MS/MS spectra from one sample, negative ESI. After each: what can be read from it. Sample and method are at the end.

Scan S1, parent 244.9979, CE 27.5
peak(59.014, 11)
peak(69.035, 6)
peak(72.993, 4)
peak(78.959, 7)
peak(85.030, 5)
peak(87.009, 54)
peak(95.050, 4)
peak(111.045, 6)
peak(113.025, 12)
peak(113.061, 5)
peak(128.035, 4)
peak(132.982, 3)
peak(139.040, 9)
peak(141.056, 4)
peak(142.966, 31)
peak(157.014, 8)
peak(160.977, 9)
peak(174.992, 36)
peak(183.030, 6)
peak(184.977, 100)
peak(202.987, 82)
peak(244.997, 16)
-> Precursor loses C2H2O to 202.987, C2H4O2 to 184.977. Tentative formulas, best first: C5H9O9S-, score 0.75. Under C5H9O9S-: fragment formulas: 202.987 C3H7O8S-, 184.977 C3H5O7S-, 174.992 C2H7O7S-, 160.977 CH5O7S-, 142.966 CH3O6S-, 113.025 C5H5O3-, 87.009 C3H3O3-, 85.030 C4H5O2-, 69.035 C4H5O-, 59.014 C2H3O2-. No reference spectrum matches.

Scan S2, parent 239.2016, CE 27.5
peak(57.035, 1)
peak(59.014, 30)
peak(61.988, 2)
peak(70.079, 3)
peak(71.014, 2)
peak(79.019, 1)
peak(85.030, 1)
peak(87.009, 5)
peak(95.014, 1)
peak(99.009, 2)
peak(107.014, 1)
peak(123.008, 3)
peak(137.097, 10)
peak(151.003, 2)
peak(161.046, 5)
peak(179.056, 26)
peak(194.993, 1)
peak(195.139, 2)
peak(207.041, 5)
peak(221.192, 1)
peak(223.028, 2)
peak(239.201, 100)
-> Composition C15H27O2-; not identified further.

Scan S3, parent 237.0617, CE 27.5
peak(57.034, 2)
peak(59.014, 2)
peak(71.014, 1)
peak(75.009, 4)
peak(78.959, 2)
peak(85.030, 2)
peak(87.009, 100) "C3H3O3-"
peak(129.020, 15) "C5H5O4-"
peak(237.062, 11) "precursor"
-> Tentatively O=C(O)C(=O)CC(O)C(O)C(O)C(O)CO (C8H14O8, [M-H]-). (p = 0.52).
Possible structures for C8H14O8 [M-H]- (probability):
- O=C(O)C(=O)CC(O)C(O)C(O)C(O)CO, p=52%
- 3-Deoxy-manno-oct-2-ulosonic acid, O=C(O)C1(O)CC(O)C(O)C(C(O)CO)O1, p=26%
- something else, p=22%

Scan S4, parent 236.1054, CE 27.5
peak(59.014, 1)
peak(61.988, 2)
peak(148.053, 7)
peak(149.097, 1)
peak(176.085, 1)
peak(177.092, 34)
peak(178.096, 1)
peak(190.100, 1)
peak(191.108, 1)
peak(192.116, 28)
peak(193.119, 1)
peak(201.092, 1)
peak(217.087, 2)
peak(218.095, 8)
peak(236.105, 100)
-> Precursor loses H2O to 218.095, CO2 to 192.116. No confident formula. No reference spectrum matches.

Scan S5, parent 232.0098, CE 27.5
peak(57.034, 2)
peak(59.014, 36) "C2H3O2-"
peak(61.988, 67)
peak(67.019, 3)
peak(69.034, 2)
peak(71.014, 6) "C3H3O2-"
peak(72.993, 2)
peak(83.014, 2)
peak(85.030, 2)
peak(87.925, 3)
peak(99.009, 3)
peak(111.009, 3)
peak(125.024, 54) "C6H5O3-"
peak(126.028, 2)
peak(129.019, 3)
peak(133.029, 2)
peak(161.025, 6)
peak(169.014, 100)
peak(170.017, 3)
peak(173.045, 6)
peak(189.020, 2)
peak(189.974, 2)
-> Tentative composition C7H6NO8-. (p = 0.51).

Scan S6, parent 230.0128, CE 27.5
peak(57.034, 1)
peak(66.035, 1)
peak(72.993, 3)
peak(73.012, 5) "C3H5S-"
peak(73.029, 1)
peak(82.030, 7) "C4H4NO-"
peak(96.046, 26) "C5H6NO-"
peak(96.960, 3)
peak(98.991, 6) "C4H3OS-"
peak(108.046, 26) "C6H6NO-"
peak(109.030, 1)
peak(114.002, 82) "C4H4NOS-"
peak(125.061, 1)
peak(130.087, 3)
peak(142.033, 100) "C6H8NOS- (C2O4 lost)"
peak(143.036, 2)
peak(143.119, 1)
peak(186.023, 37) "C7H8NO3S- (CO2 lost)"
peak(187.026, 1)
peak(187.109, 3)
peak(188.971, 1)
peak(230.013, 96) "precursor"
-> Tentatively O=C(O)C1CSC2(C(=O)O)CCC(=O)N12 (C8H9NO5S, [M-H]-). Likely class: Carboxylic acids and derivatives. (p = 0.54).
Possible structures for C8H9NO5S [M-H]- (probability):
- O=C(O)C1CSC2(C(=O)O)CCC(=O)N12, p=54%
- something else, p=46%

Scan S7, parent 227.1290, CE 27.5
peak(111.081, 1)
peak(165.128, 20) "C11H17O- (CH2O3 lost)"
peak(166.132, 1)
peak(183.139, 100) "C11H19O2- (CO2 lost)"
peak(184.142, 4)
peak(209.119, 2)
peak(227.129, 24) "precursor"
-> A weak lead: FA 12:2;O2, C12H20O4, [M-H]-. (p = 0.56).

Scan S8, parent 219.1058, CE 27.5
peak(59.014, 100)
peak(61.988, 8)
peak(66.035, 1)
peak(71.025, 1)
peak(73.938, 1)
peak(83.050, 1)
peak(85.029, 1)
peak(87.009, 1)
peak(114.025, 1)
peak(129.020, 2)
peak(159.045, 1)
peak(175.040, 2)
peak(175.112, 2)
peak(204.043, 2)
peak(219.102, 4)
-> By mass alone: 59.014 C2H3O2-. Tentative formulas, best first: C10H19O3S-, score 0.58. Top candidate: [M-H]- of C10H20O3S. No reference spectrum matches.

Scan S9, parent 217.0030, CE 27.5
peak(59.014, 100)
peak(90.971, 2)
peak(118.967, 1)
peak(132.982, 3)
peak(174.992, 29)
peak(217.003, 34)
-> Precursor loses C2H2O to 174.992. By mass alone: 59.014 C2H3O2-. No confident formula. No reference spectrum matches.

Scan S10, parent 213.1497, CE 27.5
peak(59.014, 1)
peak(177.128, 1)
peak(183.139, 23) "C11H19O2- (CH2O lost)"
peak(184.142, 1)
peak(195.139, 21) "C12H19O2- (H2O lost)"
peak(196.142, 1)
peak(213.150, 100) "precursor"
-> Likely formula C12H22O3 ([M-H]-, ion C12H21O3-). (p = 1.00).

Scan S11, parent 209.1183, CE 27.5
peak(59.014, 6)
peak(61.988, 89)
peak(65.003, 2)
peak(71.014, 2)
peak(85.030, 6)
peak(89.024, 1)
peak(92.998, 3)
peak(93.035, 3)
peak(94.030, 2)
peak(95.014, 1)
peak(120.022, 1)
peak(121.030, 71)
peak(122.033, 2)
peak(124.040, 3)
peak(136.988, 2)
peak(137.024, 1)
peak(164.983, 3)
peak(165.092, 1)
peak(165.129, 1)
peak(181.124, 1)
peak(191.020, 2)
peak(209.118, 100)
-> Tentative composition C12H17O3-.

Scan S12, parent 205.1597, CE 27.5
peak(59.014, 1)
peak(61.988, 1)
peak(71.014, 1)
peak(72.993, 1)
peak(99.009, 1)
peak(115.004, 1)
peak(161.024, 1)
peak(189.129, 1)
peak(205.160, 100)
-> Composition C14H21O-; not identified further.

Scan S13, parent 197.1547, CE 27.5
peak(57.035, 3)
peak(61.988, 6)
peak(81.035, 2)
peak(83.050, 12) "C5H7O-"
peak(95.014, 3)
peak(95.050, 5) "C6H7O-"
peak(97.066, 23) "C6H9O-"
peak(109.066, 3)
peak(111.082, 22) "C7H11O- (C5H10O lost)"
peak(116.929, 4)
peak(121.030, 3)
peak(123.009, 9)
peak(126.905, 4)
peak(147.119, 3)
peak(153.128, 2)
peak(160.843, 3)
peak(162.839, 8)
peak(163.113, 7) "C11H15O- (CH6O lost)"
peak(165.128, 100) "C11H17O- (CH4O lost)"
peak(166.132, 4)
peak(166.999, 7)
peak(182.022, 17)
-> A weak lead: FA 11:1 methyl ester, C12H22O2, [M-H]-. (p = 0.70).

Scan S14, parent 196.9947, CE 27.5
peak(63.962, 26)
peak(65.003, 1)
peak(72.993, 27) "C2HO3-"
peak(73.983, 6)
peak(74.991, 1)
peak(80.965, 1)
peak(87.009, 3)
peak(108.979, 1)
peak(117.973, 23)
peak(121.030, 6)
peak(123.009, 1)
peak(125.024, 3)
peak(135.984, 100)
peak(136.988, 1)
peak(153.019, 1)
peak(153.056, 1)
peak(154.051, 2)
peak(166.998, 1)
peak(178.984, 4)
peak(182.022, 2)
peak(196.995, 11) "precursor"
-> Tentative composition C5H9O4S2-. (p = 0.51).

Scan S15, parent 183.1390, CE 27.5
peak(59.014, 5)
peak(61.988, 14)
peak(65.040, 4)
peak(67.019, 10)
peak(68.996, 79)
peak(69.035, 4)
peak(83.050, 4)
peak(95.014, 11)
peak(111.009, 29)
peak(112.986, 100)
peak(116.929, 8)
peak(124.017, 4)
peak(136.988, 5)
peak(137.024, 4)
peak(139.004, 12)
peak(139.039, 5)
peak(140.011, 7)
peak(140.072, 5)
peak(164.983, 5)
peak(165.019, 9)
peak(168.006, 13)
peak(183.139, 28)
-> By mass alone: 67.019 C4H3O-. No confident formula. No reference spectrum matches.

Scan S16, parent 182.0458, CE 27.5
peak(65.999, 1) "C3NO-"
peak(66.035, 1) "C4H4N-"
peak(95.014, 1) "C5H3O2- (C3H5NO2 lost)"
peak(109.030, 3) "C6H5O2- (C2H3NO2 lost)"
peak(111.009, 1) "C5H3O3- (C3H5NO lost)"
peak(123.009, 1)
peak(137.024, 10) "C7H5O3- (CH3NO lost)"
peak(151.040, 2)
peak(152.048, 12)
peak(153.052, 1)
peak(167.022, 6) "C7H5NO4-•"
peak(182.046, 100) "precursor"
-> Likely formula C8H9NO4 ([M-H]-, ion C8H8NO4-). Likely class: Phenols. (p = 0.99).

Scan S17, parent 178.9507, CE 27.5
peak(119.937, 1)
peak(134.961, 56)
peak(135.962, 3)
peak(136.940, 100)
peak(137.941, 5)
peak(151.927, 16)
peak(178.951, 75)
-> Likely inorganic or metal-containing ion. (p = 0.80).

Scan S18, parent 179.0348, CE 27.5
peak(59.014, 1)
peak(71.014, 1)
peak(87.009, 1)
peak(107.050, 2)
peak(134.037, 8)
peak(135.045, 100) "C8H7O2- (CO2 lost)"
peak(136.048, 3)
peak(179.035, 19) "precursor"
-> [M-H]- of C9H8O4, probably Caffeic acid, O=C(O)C=Cc1ccc(O)c(O)c1. Likely class: Cinnamic acids and derivatives. (p = 0.87).
Possible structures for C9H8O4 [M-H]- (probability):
- Caffeic acid, O=C(O)C=Cc1ccc(O)c(O)c1, p=87%
- something else, p=13%

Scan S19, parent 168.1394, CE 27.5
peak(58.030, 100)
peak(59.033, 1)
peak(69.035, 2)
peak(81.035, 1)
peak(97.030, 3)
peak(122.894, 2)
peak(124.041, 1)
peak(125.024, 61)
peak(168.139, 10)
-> By mass alone: 58.030 C2H4NO-. No confident formula. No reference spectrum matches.

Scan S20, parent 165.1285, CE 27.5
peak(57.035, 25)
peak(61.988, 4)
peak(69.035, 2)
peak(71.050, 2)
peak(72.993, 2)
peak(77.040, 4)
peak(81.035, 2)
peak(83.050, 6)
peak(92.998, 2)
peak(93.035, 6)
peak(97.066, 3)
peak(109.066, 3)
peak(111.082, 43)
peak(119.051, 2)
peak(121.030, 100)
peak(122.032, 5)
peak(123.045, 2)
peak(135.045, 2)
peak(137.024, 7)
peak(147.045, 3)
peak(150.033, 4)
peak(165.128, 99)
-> Likely formula C11H18O ([M-H]-, ion C11H17O-).

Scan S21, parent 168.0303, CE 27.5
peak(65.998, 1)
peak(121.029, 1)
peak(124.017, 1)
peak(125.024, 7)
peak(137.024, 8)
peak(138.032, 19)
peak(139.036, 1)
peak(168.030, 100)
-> Likely formula C7H7NO4 ([M-H]-, ion C7H6NO4-).

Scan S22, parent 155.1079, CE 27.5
peak(55.019, 2) "C3H3O-"
peak(59.014, 2) "C2H3O2- (C7H12 lost)"
peak(67.019, 1) "C4H3O- (C5H12O lost)"
peak(76.014, 1)
peak(83.014, 4) "C4H3O2- (C5H12 lost)"
peak(83.050, 1) "C5H7O- (C4H8O lost)"
peak(84.009, 1)
peak(85.030, 1) "C4H5O2- (C5H10 lost)"
peak(93.035, 1) "C6H5O- (C3H10O lost)"
peak(98.002, 1)
peak(111.009, 2)
peak(111.045, 2) "C6H7O2- (C3H8 lost)"
peak(111.081, 1) "C7H11O- (C2H4O lost)"
peak(114.056, 4)
peak(114.064, 1)
peak(116.922, 1)
peak(127.004, 1)
peak(137.025, 1)
peak(137.097, 1) "C9H13O- (H2O lost)"
peak(138.921, 1)
peak(140.012, 4)
peak(155.108, 100) "precursor"
-> Likely formula C9H16O2 ([M-H]-, ion C9H15O2-). (p = 0.97).

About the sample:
Organism listed for the study: Biancaea decapetala
MS platform: Q Exactive
Title: Reference metabolome of Biancaea decapetala, several tissues, redundant spectra removed
